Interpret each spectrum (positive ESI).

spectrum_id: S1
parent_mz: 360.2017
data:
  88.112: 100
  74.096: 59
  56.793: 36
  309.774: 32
Best ion formula, uncertain: C17H30NO7+. Another ion of the same compound would help confirm this. (p = 0.82) The spectrum may be mixed. Eluted at 12.8 min. CE 30.
Peak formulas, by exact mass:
  74.096 C4H12N+
  88.112 C5H14N+

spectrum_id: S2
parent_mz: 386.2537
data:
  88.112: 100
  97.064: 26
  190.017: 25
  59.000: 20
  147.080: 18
Best ion formula, uncertain: C20H36NO6+. A better scan would help confirm this. (p = 0.71) The spectrum may be mixed. Eluted at 12.8 min. CE 30.
Peak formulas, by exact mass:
  88.112 C5H14N+
  97.064 C6H9O+
  147.080 C10H11O+

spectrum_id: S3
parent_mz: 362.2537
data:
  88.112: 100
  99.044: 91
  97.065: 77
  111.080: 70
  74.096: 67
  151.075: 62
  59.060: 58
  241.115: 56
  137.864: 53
Best ion formula, uncertain: C18H36NO6+. A better scan would help confirm this. (p = 0.78) The spectrum may be mixed. Eluted at 12.8 min. CE 30.
Peak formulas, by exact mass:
  74.096 C4H12N+
  88.112 C5H14N+
  97.065 C6H9O+
  99.044 C5H7O2+
  111.080 C7H11O+
  151.075 C9H11O2+

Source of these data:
Source: Caenorhabditis elegans
Acquired on: Thermo Orbitrap ID-X Tribrid
This injection: medium: NGM plates with OP50, 51 mM NaCl; genotype: osm-8(dr170) mutant; method: positive mode lipidomics, C18; time: day 1 adult; material: whole worms (day 1 adults); sample source: C.Elegans tissue
Project: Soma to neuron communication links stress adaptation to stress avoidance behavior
